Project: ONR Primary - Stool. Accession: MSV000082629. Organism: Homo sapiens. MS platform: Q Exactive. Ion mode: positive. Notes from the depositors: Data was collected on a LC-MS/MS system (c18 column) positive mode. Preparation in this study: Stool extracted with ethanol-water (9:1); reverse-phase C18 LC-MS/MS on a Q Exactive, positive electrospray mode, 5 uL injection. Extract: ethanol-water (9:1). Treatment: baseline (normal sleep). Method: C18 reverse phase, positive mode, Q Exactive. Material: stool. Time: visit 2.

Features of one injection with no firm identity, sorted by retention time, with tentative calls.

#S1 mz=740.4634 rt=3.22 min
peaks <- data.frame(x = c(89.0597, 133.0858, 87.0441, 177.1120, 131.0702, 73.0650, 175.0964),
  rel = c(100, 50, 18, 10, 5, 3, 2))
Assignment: Assigned ions: 177.1120 C8H17O4+, 131.0702 C6H11O3+, 89.0597 C4H9O2+, 87.0441 C4H7O2+. Tentatively HO-PEG16-OH, OCCOCCOCCOCCOCCOCCOCCOCCOCCOCCOCCOCCOCCOCCOCCOCCO (C32H66O17, [M+NH4]+).
Chance of each structure for C32H66O17 [M+NH4]+: HO-PEG16-OH, OCCOCCOCCOCCOCCOCCOCCOCCOCCOCCOCCOCCOCCOCCOCCOCCO 50%; none of these 50%

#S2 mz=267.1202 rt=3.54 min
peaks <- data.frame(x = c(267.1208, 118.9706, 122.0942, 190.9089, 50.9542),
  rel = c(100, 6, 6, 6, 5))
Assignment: Ion formula probably C12H20NaO5+. A better scan would help confirm this.

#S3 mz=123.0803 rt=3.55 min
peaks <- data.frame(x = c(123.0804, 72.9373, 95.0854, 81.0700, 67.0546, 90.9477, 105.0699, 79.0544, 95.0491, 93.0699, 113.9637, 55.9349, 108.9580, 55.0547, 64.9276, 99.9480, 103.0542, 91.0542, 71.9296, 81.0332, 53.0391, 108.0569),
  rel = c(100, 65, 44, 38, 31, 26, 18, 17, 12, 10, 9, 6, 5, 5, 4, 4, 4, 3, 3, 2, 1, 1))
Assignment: Likely formula C8H10O ([M+H]+, ion C8H11O+).
Chance of each structure for C8H10O [M+H]+: 2-Methylbenzyl alcohol, Cc1ccccc1CO 4%; 3-methylbenzyl alcohol, Cc1cccc(CO)c1 4%; 4-Ethylphenol, CCc1ccc(O)cc1 4%; 1-Phenylethanol, CC(O)c1ccccc1 4%; 4-Methylbenzyl alcohol, Cc1ccc(CO)cc1 3%; none of these 81%

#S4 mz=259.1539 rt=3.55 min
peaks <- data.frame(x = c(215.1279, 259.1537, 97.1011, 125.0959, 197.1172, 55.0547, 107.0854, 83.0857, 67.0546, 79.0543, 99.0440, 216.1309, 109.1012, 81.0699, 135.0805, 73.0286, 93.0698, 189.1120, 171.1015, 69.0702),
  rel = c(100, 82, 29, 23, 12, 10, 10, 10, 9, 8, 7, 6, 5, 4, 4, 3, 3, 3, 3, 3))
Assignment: Tentatively 1,4,7-trioxacyclohexadecane-8,16-dione, O=C1CCCCCCCC(=O)OCCOCCO1 (C13H22O5, [M+H]+).
Chance of each structure: 1,4,7-trioxacyclohexadecane-8,16-dione, O=C1CCCCCCCC(=O)OCCOCCO1 as [M+H]+ 54%; 9-[2-(2-hydroxyethoxy)ethoxy]-9-oxononanoic acid, O=C(O)CCCCCCCC(=O)OCCOCCO as [M+H-H2O]+ 5%; bis(2-hydroxyethyl) nonanedioate, O=C(CCCCCCCC(=O)OCCO)OCCO as [M+H-H2O]+ 4%; none of these 37%

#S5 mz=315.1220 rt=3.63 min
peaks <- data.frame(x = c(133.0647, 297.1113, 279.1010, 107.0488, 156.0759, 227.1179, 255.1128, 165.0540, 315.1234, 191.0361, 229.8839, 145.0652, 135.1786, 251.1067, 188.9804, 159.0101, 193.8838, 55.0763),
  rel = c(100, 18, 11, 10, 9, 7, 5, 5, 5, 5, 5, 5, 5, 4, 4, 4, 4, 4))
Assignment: Tentatively 6-Hydroxyenterolactone, O=C1OCC(Cc2cccc(O)c2)C1Cc1cc(O)ccc1O or a related isomer (C18H18O5, [M+H]+).
Chance of each structure for C18H18O5 [M+H]+: 5-Hydroxyenterolactone, O=C1OCC(Cc2cccc(O)c2)C1Cc1cc(O)cc(O)c1 26%; 4'-Hydroxyenterolactone, O=C1OCC(Cc2ccc(O)c(O)c2)C1Cc1cccc(O)c1 10%; 4-Hydroxyenterolactone, O=C1OCC(Cc2cccc(O)c2)C1Cc1ccc(O)c(O)c1 8%; 6'-Hydroxyenterolactone, O=C1OCC(Cc2cc(O)ccc2O)C1Cc1cccc(O)c1 4%; 6-Hydroxyenterolactone, O=C1OCC(Cc2cccc(O)c2)C1Cc1cc(O)ccc1O 4%; none of these 48%

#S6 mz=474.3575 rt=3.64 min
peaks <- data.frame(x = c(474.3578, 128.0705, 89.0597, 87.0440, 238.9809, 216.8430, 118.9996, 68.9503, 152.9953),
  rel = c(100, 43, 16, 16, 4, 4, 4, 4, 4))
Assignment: Ion formula probably C29H48NO4+.

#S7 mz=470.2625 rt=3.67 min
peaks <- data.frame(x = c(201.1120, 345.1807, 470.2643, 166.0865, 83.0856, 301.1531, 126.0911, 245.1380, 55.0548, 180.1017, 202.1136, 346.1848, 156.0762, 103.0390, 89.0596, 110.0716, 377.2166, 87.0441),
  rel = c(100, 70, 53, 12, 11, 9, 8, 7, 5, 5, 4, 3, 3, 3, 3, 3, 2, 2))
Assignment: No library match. No confident formula. Fragments with one fitting formula: 166.0865 C9H12NO2+, 126.0911 C7H12NO+, 83.0856 C6H11+, 55.0548 C4H7+.

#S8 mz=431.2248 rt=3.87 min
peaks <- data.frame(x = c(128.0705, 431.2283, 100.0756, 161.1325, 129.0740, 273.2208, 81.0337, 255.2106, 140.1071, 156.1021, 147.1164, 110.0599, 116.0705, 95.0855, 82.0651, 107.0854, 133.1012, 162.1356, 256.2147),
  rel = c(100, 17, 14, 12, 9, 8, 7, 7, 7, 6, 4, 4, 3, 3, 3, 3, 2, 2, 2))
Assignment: Ion formula probably C17H31N6O7+. The call may need more than this one scan.

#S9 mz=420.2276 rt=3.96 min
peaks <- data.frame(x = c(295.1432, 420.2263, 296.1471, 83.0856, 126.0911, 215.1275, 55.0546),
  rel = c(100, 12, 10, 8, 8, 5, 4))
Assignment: Likely formula C25H29N3O3 ([M+H]+, ion C25H30N3O3+).

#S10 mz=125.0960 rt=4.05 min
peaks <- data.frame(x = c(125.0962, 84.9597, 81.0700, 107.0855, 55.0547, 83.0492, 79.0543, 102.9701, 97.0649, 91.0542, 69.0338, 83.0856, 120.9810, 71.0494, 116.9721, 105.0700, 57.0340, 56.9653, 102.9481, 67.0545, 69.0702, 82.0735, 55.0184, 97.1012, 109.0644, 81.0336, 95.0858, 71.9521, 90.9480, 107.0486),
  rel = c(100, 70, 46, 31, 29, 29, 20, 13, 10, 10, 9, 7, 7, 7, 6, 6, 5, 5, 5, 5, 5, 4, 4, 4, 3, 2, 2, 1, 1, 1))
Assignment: Ion formula probably C8H13O+. May be an in-source fragment.

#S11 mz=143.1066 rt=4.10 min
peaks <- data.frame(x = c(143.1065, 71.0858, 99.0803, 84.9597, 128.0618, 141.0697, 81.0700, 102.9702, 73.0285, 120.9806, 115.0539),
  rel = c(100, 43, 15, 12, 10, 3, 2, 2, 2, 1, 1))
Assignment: The ion is C8H15O2+. A better scan would help confirm this.

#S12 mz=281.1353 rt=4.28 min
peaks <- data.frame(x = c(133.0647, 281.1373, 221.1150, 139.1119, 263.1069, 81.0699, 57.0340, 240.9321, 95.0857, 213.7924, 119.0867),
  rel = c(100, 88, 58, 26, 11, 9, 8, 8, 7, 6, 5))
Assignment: Ion formula probably C13H22NaO5+. Another ion of the same compound would help confirm this.

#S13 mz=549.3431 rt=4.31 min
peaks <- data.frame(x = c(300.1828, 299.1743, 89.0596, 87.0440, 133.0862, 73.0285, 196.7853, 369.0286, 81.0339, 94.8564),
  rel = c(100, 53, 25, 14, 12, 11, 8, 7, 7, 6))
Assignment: Likely formula C32H44N4O4 ([M+H]+, ion C32H45N4O4+). A better scan would help confirm this.

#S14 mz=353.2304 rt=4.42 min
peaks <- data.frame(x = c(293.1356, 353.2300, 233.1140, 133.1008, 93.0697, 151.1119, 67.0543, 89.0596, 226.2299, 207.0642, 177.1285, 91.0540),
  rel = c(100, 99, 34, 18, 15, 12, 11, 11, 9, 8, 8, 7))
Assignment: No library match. No confident formula. Fragments with one fitting formula: 151.1119 C10H15O+, 93.0697 C7H9+, 91.0540 C7H7+, 89.0596 C4H9O2+, 67.0543 C5H7+.

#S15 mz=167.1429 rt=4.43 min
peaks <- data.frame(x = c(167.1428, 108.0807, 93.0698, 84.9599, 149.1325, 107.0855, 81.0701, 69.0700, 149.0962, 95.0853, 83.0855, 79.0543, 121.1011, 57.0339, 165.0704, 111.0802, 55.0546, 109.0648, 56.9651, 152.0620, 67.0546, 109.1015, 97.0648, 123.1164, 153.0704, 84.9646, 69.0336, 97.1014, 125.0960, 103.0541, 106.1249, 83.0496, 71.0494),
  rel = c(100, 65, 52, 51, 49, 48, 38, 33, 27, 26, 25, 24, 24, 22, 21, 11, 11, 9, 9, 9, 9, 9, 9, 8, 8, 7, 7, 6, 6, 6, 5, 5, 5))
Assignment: Likely formula C11H18O ([M+H]+, ion C11H19O+).

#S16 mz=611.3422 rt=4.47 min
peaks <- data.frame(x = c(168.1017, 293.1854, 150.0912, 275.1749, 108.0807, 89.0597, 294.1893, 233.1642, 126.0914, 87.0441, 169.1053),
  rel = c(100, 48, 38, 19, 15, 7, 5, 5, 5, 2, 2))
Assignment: Ion formula probably C33H47N4O7+. Class: Tetrapyrroles and derivatives. A better scan would help confirm this.
